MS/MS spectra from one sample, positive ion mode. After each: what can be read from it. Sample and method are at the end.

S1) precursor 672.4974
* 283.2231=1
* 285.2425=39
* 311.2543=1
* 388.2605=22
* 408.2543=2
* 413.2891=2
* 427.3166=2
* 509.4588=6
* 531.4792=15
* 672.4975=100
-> A weak lead: PE O-32:3, C37H70NO7P, [M+H]+. Retention time: 364 s.
Fragment ions: 285.2425 C17H33O3+; 388.2605 C20H39NO4P+; 531.4792 C35H63O3+ (C2H8NO4P lost); 672.4975 precursor

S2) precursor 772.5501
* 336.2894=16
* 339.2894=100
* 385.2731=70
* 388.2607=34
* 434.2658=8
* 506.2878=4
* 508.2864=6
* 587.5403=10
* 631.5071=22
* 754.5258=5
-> A weak lead: PS O-36:3, C42H78NO9P, [M+H]+. Retention time: 371 s.
Fragment ions: 336.2894 C21H38NO2+; 339.2894 C21H39O3+; 434.2658 C21H41NO6P+; 587.5403 C39H71O3+ (C3H8NO6P lost); 631.5071 C36H72O6P+ (C6H7NO3 lost)

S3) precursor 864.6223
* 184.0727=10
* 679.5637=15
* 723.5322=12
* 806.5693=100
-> Tentative composition C46H88NO13+. The selected precursor is its M+2 isotope peak. Retention time: 371 s.

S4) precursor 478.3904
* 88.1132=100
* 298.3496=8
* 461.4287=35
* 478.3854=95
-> Composition C29H52NO4+; not identified further. A better scan would help confirm this. Retention time: 372 s.

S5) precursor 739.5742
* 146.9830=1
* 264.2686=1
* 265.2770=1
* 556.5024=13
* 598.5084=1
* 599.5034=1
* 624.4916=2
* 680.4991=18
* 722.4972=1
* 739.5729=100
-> Likely formula C40H81N2O6P ([M+Na]+, ion C40H81N2NaO6P+). Class: Sphingolipids. Retention time: 373 s.
Fragment ions: 264.2686 C18H34N+; 680.4991 C37H72NNaO6P+ (C3H9N lost); 739.5729 precursor

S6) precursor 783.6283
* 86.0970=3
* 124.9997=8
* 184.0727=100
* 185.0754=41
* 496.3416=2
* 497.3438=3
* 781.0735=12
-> A weak lead: SM 40:4;O2, C45H85N2O6P, [M+H]+. The selected precursor is its M+2 isotope peak. Retention time: 375 s.

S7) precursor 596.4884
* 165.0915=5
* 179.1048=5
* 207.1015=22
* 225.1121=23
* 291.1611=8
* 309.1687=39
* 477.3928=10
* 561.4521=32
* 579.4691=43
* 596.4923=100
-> Mass differences fit H2O + NH3 to 561.4521. By mass alone: 165.0915 C10H13O2+. Retention time: 383 s.

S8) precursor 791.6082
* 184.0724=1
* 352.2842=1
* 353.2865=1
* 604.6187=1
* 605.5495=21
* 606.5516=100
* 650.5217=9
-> Tentative composition C46H84N2O6P+. This ion alone may not settle the call. Retention time: 386 s.

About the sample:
Species: Mus musculus
Material: dorsal root ganglia
Treatment: high-fat diet plus streptozotocin
Strain: C57BL/6
Time: 24 weeks of age
Study: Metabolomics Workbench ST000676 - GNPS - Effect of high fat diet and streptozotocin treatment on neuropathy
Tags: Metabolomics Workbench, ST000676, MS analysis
